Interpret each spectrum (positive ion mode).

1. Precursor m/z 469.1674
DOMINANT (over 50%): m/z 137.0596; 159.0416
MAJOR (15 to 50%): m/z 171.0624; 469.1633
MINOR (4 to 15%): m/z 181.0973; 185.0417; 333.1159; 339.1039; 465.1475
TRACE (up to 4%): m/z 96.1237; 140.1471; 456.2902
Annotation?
Likely CCC(C)(O)C(O)C(=O)OCc1ccc(OC2OC(CO)C(O)C(O)C2O)c(OC)c1 or a close isomer (C20H30O11, [M+Na]+). Likely class: Organooxygen compounds. Estimated probability 0.75. Retention 2.0 min.
Chance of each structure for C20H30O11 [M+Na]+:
  CCC(C)(O)C(O)C(=O)OCc1ccc(OC2OC(CO)C(O)C(O)C2O)c(OC)c1 (0.23)
  something else (0.77)
Peak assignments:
  137.0596 C8H9O2+
  159.0416 C8H8NaO2+
  171.0624 C6H12NaO4+
  185.0417 C6H10NaO5+
  333.1159 C12H22NaO9+
  339.1039 C14H20NaO8+
  469.1633 C20H30NaO11+ (precursor)

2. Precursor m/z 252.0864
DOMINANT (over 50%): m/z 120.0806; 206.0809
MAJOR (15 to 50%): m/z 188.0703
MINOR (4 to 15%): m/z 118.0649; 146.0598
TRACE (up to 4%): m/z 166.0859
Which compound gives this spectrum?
Likely n-carboxyacetyl-d-phenylalanine, O=C(O)CC(=O)NC(Cc1ccccc1)C(=O)O (C12H13NO5, [M+H]+). Estimated probability 0.75. Retention 2.2 min.
Chance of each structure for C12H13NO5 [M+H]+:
  n-carboxyacetyl-d-phenylalanine, O=C(O)CC(=O)NC(Cc1ccccc1)C(=O)O (0.75)
  something else (0.25)
Peak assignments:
  118.0649 C8H8N+
  120.0806 C8H10N+ phenylalanine immonium
  146.0598 C9H8NO+
  188.0703 C11H10NO2+
  206.0809 C11H12NO3+

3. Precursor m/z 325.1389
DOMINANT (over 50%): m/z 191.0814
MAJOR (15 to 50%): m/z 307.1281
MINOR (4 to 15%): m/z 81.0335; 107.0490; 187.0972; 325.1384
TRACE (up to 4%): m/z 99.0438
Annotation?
Likely Quinoxalinedione + 2Methyl +, Cc1cc2[nH]c(=O)c(=O)n(CC(O)C(O)C(O)CO)c2cc1C (C15H20N2O6, [M+H]+). Likely class: Diazanaphthalenes. Estimated probability 0.83. Retention 2.0 min.
Chance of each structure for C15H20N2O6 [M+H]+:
  Quinoxalinedione + 2Methyl +, Cc1cc2[nH]c(=O)c(=O)n(CC(O)C(O)C(O)CO)c2cc1C (0.83)
  something else (0.17)
Peak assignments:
  81.0335 C5H5O+
  107.0490 C7H7O+
  187.0972 C9H15O4+
  191.0814 C10H11N2O2+ from *n1c(=O)c(=O)[nH]c2cc(C)c(C)cc21
  307.1281 C15H19N2O5+
  325.1384 C15H21N2O6+ (precursor)

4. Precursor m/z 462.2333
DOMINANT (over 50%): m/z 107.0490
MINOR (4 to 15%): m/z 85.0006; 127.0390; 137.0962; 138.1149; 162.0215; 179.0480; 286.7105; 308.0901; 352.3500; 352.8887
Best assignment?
Likely formula C21H32O10 ([M+NH4]+, ion C21H36NO10+). A better scan would help confirm this. Estimated probability 0.90. Retention 2.2 min.
Peak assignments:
  107.0490 C7H7O+
  127.0390 C6H7O3+
  137.0962 C9H13O+

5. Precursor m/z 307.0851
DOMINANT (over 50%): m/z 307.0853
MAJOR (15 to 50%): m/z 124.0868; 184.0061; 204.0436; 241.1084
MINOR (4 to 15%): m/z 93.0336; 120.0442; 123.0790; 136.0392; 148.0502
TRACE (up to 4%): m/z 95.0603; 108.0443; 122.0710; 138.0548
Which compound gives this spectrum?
Likely Cc1cc(C)nc(NS(=O)(=O)c2ccc(NC=O)cc2)n1 (C13H14N4O3S, [M+H]+). Likely class: Benzene and substituted derivatives. Estimated probability 0.73. Retention 2.0 min.
Chance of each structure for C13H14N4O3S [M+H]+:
  Cc1cc(C)nc(NS(=O)(=O)c2ccc(NC=O)cc2)n1 (0.73)
  something else (0.27)
Peak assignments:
  93.0336 C6H5O+
  108.0443 C6H6NO+
  120.0442 C7H6NO+ from *c1ccc(NC=O)cc1
  122.0710 C6H8N3+ from *Nc1nc(C)cc(C)n1
  123.0790 C6H9N3+•
  124.0868 C6H10N3+ from *Nc1nc(C)cc(C)n1
  136.0392 C7H6NO2+
  138.0548 C7H8NO2+
  148.0502 C7H6N3O+
  184.0061 C7H6NO3S+ from *S(=O)(=O)c1ccc(NC=O)cc1
  204.0436 C6H10N3O3S+
  241.1084 C13H13N4O+
  307.0853 C13H15N4O3S+ (precursor)

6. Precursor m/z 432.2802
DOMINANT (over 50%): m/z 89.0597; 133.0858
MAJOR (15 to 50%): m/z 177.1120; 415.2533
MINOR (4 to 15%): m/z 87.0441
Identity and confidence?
Likely Nonaethylene glycol, OCCOCCOCCOCCOCCOCCOCCOCCOCCO (C18H38O10, [M+NH4]+). Likely class: Organooxygen compounds. Estimated probability 0.88. Retention 2.1 min.
Chance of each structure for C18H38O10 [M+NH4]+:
  Nonaethylene glycol, OCCOCCOCCOCCOCCOCCOCCOCCOCCO (0.88)
  something else (0.12)
Peak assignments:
  87.0441 C4H7O2+
  89.0597 C4H9O2+ from *CCOCCO
  133.0858 C6H13O3+ from *CCOCCOCCO
  177.1120 C8H17O4+ from *CCOCCOCCOCCO
  415.2533 C18H39O10+

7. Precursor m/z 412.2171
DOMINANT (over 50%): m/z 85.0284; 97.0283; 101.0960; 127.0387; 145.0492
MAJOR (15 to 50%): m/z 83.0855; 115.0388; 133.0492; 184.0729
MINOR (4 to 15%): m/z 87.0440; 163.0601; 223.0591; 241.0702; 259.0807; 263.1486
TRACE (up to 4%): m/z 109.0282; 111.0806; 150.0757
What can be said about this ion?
Likely 3-Hexenylvicianoside, CCC=CCCOC1OC(COC2OCC(O)C(O)C2O)C(O)C(O)C1O or a close isomer (C17H30O10, [M+NH4]+). Likely class: Fatty Acyls. Estimated probability 0.74. Retention 2.2 min.
Chance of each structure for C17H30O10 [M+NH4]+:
  3-Hexenylvicianoside, CCC=CCCOC1OC(COC2OCC(O)C(O)C2O)C(O)C(O)C1O (0.40)
  CCC=CCCOC1OC(COC2OC(CO)C(O)C2O)C(O)C(O)C1O (0.09)
  CCC=CCCOC1OC(COC2OCC(O)(CO)C2O)C(O)C(O)C1O (0.04)
  something else (0.47)
Peak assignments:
  83.0855 C6H11+
  85.0284 C4H5O2+
  87.0440 C4H7O2+
  97.0283 C5H5O2+
  101.0960 C6H13O+
  115.0388 C5H7O3+
  127.0387 C6H7O3+
  133.0492 C5H9O4+
  145.0492 C6H9O4+
  163.0601 C6H11O5+
  184.0729 C9H12O4+•
  223.0591 C11H11O5+
  263.1486 C12H23O6+

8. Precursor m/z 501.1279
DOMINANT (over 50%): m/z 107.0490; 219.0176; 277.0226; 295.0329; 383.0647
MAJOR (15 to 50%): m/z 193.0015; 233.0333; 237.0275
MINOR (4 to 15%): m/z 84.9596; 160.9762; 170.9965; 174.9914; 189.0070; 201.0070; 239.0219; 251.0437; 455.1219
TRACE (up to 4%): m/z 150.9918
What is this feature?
Reads as metal adduct ion. Estimated probability 0.53. Retention 1.9 min.

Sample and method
Species: Cucumis melo
MS platform: Q Exactive
Material: root, middle section
Genotype: bslA mutant
Time: 5 days
Treatment: Bacillus velezensis FZB42
Dataset: bacterized roots
